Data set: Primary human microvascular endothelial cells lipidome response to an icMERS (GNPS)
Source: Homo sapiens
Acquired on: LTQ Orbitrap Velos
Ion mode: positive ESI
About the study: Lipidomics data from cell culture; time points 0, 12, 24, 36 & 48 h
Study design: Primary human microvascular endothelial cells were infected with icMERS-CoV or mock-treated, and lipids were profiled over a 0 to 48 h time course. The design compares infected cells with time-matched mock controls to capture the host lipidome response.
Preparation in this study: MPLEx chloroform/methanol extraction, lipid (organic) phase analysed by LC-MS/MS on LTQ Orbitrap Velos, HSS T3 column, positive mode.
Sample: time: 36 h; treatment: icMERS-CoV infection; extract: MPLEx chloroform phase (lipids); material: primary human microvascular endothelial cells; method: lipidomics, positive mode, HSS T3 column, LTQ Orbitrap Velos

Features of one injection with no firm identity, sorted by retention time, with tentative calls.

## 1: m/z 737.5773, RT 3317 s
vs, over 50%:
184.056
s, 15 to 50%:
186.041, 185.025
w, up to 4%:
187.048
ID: Best ion formula, uncertain: C39H82N2O8P+. A better scan would help confirm this. Much of the strong signal is not assigned to this ion.

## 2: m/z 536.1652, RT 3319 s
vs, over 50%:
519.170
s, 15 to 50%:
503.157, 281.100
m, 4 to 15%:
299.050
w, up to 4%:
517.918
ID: Likely siloxane background ion. A better scan would help confirm this.

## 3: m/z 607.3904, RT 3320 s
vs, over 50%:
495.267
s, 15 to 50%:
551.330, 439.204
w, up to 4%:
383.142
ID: C38H56O4P+; most likely C38H55O4P as [M+H]+. No structure assigned. Class: Organic phosphoric acids and derivatives.
Fragment ions: 439.204 C26H32O4P+ loss of C12H24 | 495.267 C30H40O4P+ loss of C8H16 | 551.330 C34H48O4P+ loss of C4H8
Chance of each structure for C38H55O4P [M+H]+: CC(C)(C)c1ccc(OP(=O)(Oc2ccc(C(C)(C)C)cc2C(C)(C)C)Oc2ccc(C(C)(C)C)cc2C(C)(C)C)cc1 (in silico): 16% | (2-tert-butylphenyl) bis(2,4-ditert-butylphenyl) phosphate, CC(C)(C)c1ccc(OP(=O)(Oc2ccccc2C(C)(C)C)Oc2ccc(C(C)(C)C)cc2C(C)(C)C)c(C(C)(C)C)c1: 4% | something else: 80%

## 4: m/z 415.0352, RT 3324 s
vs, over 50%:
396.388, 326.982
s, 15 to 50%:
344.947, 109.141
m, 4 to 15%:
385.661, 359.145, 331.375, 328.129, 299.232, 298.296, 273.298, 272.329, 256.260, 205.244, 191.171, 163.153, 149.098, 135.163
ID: Likely inorganic or metal-containing ion. A better scan would help confirm this.

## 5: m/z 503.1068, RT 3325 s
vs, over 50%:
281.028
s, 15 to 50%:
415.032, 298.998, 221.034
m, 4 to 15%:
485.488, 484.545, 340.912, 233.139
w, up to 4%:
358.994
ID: Likely siloxane background ion. A better scan would help confirm this.

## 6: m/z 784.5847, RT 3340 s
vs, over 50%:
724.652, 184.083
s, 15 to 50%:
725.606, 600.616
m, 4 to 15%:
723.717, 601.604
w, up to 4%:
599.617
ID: Best ion formula, uncertain: C44H83NO8P+. A better scan would help confirm this. Much of the strong signal is not assigned to this ion.

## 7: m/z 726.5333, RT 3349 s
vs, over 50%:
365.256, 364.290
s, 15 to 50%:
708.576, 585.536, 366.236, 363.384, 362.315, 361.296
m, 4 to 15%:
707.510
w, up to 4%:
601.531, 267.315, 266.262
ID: Best ion formula, uncertain: C41H75NO7P+. The selected precursor is its M+2 isotope peak.

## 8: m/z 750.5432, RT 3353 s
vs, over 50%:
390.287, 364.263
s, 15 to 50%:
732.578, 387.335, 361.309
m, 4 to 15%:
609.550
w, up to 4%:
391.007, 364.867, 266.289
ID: Best ion formula, uncertain: C43H77NO7P+. A better scan would help confirm this.
Fragment ions: 361.309 C24H41O2+ | 364.263 C25H34NO+ | 609.550 C41H71NO2+•

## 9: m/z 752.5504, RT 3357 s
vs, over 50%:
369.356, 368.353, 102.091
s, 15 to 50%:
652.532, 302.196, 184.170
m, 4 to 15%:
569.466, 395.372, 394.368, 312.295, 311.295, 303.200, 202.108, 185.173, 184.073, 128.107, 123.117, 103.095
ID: Fragments with one fitting formula: 123.117 C9H15+, 102.091 C5H12NO+. No formula scored well. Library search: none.

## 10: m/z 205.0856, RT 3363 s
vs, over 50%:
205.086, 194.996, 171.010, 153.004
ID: Best ion formula, uncertain: C12H13O3+.

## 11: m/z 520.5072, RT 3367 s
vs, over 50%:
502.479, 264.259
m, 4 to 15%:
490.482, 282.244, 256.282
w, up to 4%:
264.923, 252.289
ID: Composition C34H66NO2+; not identified further. A better scan would help confirm this. Much of the strong signal is not assigned to this ion.

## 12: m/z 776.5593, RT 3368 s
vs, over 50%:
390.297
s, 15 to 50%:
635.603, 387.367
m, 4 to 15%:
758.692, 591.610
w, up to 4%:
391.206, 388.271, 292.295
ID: Best ion formula, uncertain: C45H79NO7P+.

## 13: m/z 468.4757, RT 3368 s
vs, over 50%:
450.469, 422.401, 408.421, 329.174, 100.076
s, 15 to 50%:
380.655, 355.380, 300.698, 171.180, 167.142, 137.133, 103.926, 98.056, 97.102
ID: Best ion formula, uncertain: C30H62NO2+. A better scan would help confirm this.
Fragment ions: 97.102 C7H13+ | 100.076 C5H10NO+ | 137.133 C10H17+ | 167.142 C11H19O+ | 408.421 C27H54NO+ loss of C3H8O | 450.469 C30H60NO+ loss of H2O

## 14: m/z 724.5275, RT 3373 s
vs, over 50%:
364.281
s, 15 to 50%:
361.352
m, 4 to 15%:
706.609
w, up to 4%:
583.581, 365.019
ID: Best ion formula, uncertain: C41H75NO7P+. A better scan would help confirm this.

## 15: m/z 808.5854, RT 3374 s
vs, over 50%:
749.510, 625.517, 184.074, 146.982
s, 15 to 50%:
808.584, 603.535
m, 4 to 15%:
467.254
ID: Best ion formula, uncertain: C44H84NNaO8P+. Class: Glycerophospholipids.
Fragment ions: 146.982 C2H5NaO4P+ | 467.254 C23H41NaO6P+ | 749.510 C41H75NaO8P+ loss of C3H9N | 808.584 C44H84NNaO8P+ (precursor)
